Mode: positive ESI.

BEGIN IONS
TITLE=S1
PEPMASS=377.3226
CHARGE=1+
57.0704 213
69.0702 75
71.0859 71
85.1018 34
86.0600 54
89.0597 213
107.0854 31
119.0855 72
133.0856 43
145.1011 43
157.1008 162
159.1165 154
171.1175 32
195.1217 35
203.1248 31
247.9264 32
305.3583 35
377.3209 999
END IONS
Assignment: Small ions: 171.1175 C13H15+, 159.1165 C12H15+, 157.1008 C12H13+, 145.1011 C11H13+, 133.0856 C6H13O3+, 119.0855 C9H11+, 107.0854 C8H11+, 89.0597 C4H9O2+, 86.0600 C4H8NO+, 85.1018 C6H13+, 71.0859 C5H11+, 69.0702 C5H9+, 57.0704 C4H9+. Often a marker: 133.0856 (polyethylene glycol unit), 89.0597 (polyethylene glycol unit); isomers are possible. tR 7.6 min.

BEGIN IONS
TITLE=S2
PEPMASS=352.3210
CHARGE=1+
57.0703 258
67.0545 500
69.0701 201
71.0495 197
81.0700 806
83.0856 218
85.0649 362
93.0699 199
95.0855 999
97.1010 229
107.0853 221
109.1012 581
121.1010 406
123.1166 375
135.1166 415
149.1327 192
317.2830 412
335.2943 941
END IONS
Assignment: A weak lead: FA 22:3, C22H38O2, [M+NH4]+. Confidence 0.53. tR 7.4 min.
Peak assignments: 57.0703: C4H9+ | 67.0545: C5H7+ | 69.0701: C5H9+ | 71.0495: C4H7O+ | 81.0700: C6H9+ | 83.0856: C6H11+ | 85.0649: C5H9O+ | 93.0699: C7H9+ | 95.0855: C7H11+ | 97.1010: C7H13+ | 107.0853: C8H11+ | 109.1012: C8H13+ | 121.1010: C9H13+ | 123.1166: C9H15+ | 135.1166: C10H15+ | 149.1327: C11H17+ | 317.2830: C22H37O+ (loss of H2O + NH3) | 335.2943: C22H39O2+ (loss of NH3)

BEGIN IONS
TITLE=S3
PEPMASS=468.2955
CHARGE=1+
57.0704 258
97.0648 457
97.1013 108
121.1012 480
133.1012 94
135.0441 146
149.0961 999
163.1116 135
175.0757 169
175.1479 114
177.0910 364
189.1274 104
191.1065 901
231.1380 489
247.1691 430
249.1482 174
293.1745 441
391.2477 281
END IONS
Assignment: C25H42NO7+; most likely C25H38O7 as [M+NH4]+. No structure assigned. Confidence 0.89. tR 7.7 min.
Peak assignments: 57.0704: C4H9+ | 97.0648: C6H9O+ | 97.1013: C7H13+ | 121.1012: C9H13+ | 133.1012: C10H13+ | 135.0441: C8H7O2+ | 149.0961: C10H13O+ | 163.1116: C11H15O+ | 175.0757: C11H11O2+ | 175.1479: C13H19+ | 177.0910: C11H13O2+ | 189.1274: C13H17O+ | 191.1065: C12H15O2+ | 231.1380: C15H19O2+ | 247.1691: C16H23O2+ | 249.1482: C15H21O3+ | 293.1745: C17H25O4+ (loss of C8H17NO3) | 391.2477: C23H35O5+ (loss of C2H7NO2)

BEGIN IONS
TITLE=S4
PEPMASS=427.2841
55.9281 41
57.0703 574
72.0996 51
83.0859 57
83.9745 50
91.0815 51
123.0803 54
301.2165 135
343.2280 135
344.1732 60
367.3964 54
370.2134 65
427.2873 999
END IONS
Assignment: Tentative formulas, best first: C27H39O4+ (score 0.79, explains 62%). If C27H39O4+: fragment formulas: 343.2280 C22H31O3+, 301.2165 C20H29O2+, 123.0803 C8H11O+, 83.0859 C6H11+, 57.0703 C4H9+. tR 7.5 min.

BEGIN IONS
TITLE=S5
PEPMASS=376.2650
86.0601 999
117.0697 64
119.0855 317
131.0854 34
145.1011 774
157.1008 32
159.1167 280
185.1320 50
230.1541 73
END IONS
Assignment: Tentative composition C26H34NO+. Confidence 0.58. tR 7.4 min.
Peak assignments: 86.0601: C4H8NO+ | 117.0697: C9H9+ | 119.0855: C9H11+ | 145.1011: C11H13+ | 159.1167: C12H15+ | 185.1320: C14H17+ (loss of C12H17NO) | 230.1541: C15H20NO+ (loss of C11H14)

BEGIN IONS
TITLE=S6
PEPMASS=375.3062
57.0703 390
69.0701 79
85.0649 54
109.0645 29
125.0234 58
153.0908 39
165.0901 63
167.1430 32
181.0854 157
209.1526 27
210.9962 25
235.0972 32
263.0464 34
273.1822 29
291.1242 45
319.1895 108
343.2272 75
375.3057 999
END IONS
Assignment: Tentative composition C28H39+. This scan alone may not settle the call. tR 7.4 min.

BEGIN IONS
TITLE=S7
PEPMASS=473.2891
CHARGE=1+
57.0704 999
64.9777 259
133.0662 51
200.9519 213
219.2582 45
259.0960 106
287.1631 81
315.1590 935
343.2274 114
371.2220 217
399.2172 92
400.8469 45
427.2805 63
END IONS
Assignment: Tentative composition C28H41O6+. This scan alone may not settle the call. Confidence 0.84. tR 7.5 min.
Peak assignments: 57.0704: C4H9+ | 259.0960: C15H15O4+ | 315.1590: C19H23O4+ (loss of C9H18O2) | 343.2274: C22H31O3+ (loss of C6H10O3) | 371.2220: C23H31O4+ (loss of C5H10O2) | 399.2172: C24H31O5+ (loss of C4H10O)

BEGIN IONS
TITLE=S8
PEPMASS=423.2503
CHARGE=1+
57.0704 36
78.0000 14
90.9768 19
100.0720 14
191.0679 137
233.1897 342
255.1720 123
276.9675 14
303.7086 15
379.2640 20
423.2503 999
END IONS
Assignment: Composition C20H40O7P+; not identified further. This scan alone may not settle the call. tR 7.5 min.

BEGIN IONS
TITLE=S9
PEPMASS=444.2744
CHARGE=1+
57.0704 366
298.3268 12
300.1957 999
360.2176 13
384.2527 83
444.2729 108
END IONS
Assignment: Tentative composition C26H38NO5+. Confidence 0.56. tR 7.6 min.
Peak assignments: 57.0704: C4H9+ | 300.1957: C19H26NO2+ (loss of C7H12O3) | 384.2527: C24H34NO3+ (loss of C2H4O2) | 444.2729: precursor

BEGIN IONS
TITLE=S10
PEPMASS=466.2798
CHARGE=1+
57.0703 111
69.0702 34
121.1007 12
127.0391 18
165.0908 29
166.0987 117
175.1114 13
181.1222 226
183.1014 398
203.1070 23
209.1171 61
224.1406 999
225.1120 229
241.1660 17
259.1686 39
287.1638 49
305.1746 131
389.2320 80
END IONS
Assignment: C25H40NO7+; most likely C25H36O7 as [M+NH4]+. No structure assigned. Confidence 0.78. tR 7.4 min.
Peak assignments: 57.0703: C4H9+ | 166.0987: C10H14O2+• | 181.1222: C11H17O2+ | 183.1014: C10H15O3+ | 209.1171: C12H17O3+ | 224.1406: C13H20O3+• | 225.1120: C12H17O4+ | 287.1638: C18H23O3+ (loss of C7H17NO4) | 305.1746: C18H25O4+ (loss of C7H15NO3) | 389.2320: C23H33O5+ (loss of C2H7NO2)

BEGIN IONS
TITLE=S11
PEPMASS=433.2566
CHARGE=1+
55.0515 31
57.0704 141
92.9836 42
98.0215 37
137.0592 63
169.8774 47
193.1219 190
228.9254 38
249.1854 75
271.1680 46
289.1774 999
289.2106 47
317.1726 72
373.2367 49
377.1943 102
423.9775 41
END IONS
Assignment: Tentative composition C23H38NaO6+. Confidence 0.61. tR 7.5 min.
Peak assignments: 57.0704: C4H9+ | 137.0592: C8H9O2+ | 193.1219: C12H17O2+ | 249.1854: C16H25O2+ (loss of C7H13NaO4) | 289.1774: C16H26NaO3+ (loss of C7H12O3) | 317.1726: C17H26NaO4+ (loss of C6H12O2) | 373.2367: C23H33O4+ (loss of H5NaO2) | 377.1943: C19H30NaO6+ (loss of C4H8)

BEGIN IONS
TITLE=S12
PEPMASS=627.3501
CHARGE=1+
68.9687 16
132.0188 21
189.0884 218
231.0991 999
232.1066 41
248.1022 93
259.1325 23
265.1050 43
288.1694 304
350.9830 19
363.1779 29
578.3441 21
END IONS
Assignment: Tentative formulas, best first: C34H52NaO9+ (score 0.23, explains 93%). tR 7.7 min.

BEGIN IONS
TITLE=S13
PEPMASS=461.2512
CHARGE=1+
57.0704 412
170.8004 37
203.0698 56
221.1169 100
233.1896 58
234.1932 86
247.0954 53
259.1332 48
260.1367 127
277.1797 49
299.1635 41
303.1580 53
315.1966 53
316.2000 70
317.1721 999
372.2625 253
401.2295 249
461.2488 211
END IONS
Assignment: Tentative composition C24H38NaO7+. Confidence 0.56. tR 7.7 min.
Peak assignments: 57.0704: C4H9+ | 203.0698: C12H11O3+ | 221.1169: C13H17O3+ | 233.1896: C16H25O+ | 259.1332: C16H19O3+ | 277.1797: C17H25O3+ (loss of C7H13NaO4) | 303.1580: C18H23O4+ (loss of C6H15NaO3) | 315.1966: C20H27O3+ (loss of C4H11NaO4) | 317.1721: C17H26NaO4+ (loss of C7H12O3) | 372.2625: C22H37NaO3+• | 401.2295: C22H34NaO5+ (loss of C2H4O2) | 461.2488: precursor

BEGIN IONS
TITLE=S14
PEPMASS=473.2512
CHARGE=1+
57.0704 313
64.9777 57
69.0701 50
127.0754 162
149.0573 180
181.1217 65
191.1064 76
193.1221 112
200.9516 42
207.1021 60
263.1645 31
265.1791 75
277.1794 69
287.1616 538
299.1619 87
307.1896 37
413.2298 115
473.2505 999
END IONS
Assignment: C25H38NaO7+; most likely C25H38O7 as [M+Na]+. No structure assigned. Confidence 0.88. tR 7.6 min.
Peak assignments: 57.0704: C4H9+ | 69.0701: C5H9+ | 127.0754: C7H11O2+ | 149.0573: C7H10NaO2+ | 181.1217: C11H17O2+ | 191.1064: C12H15O2+ | 193.1221: C12H17O2+ | 207.1021: C12H15O3+ | 263.1645: C16H23O3+ | 265.1791: C16H25O3+ | 277.1794: C17H25O3+ (loss of C8H13NaO4) | 287.1616: C16H24NaO3+ (loss of C9H14O4) | 299.1619: C17H24NaO3+ (loss of C8H14O4) | 307.1896: C18H27O4+ (loss of C7H11NaO3) | 413.2298: C23H34NaO5+ (loss of C2H4O2) | 473.2505: precursor

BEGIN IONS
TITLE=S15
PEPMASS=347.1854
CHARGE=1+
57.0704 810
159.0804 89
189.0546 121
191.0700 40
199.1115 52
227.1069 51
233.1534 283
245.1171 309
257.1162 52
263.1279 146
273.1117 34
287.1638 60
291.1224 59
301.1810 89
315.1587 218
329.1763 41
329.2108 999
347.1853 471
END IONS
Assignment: Composition C20H27O5+; not identified further. Confidence 1.00. tR 7.5 min.
Peak assignments: 57.0704: C4H9+ | 159.0804: C11H11O+ (loss of C9H16O4) | 189.0546: C11H9O3+ (loss of C9H18O2) | 191.0700: C11H11O3+ (loss of C9H16O2) | 199.1115: C14H15O+ (loss of C6H12O4) | 227.1069: C15H15O2+ (loss of C5H12O3) | 233.1534: C15H21O2+ (loss of C5H6O3) | 245.1171: C15H17O3+ (loss of C5H10O2) | 257.1162: C16H17O3+ (loss of C4H10O2) | 263.1279: C15H19O4+ (loss of C5H8O) | 287.1638: C18H23O3+ (loss of C2H4O2) | 291.1224: C16H19O5+ (loss of C4H8) | 301.1810: C19H25O3+ (loss of CH2O2) | 315.1587: C19H23O4+ (loss of CH4O) | 347.1853: precursor

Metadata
Source given for the study: environmental samples
Acquired on: Q Exactive
Preparation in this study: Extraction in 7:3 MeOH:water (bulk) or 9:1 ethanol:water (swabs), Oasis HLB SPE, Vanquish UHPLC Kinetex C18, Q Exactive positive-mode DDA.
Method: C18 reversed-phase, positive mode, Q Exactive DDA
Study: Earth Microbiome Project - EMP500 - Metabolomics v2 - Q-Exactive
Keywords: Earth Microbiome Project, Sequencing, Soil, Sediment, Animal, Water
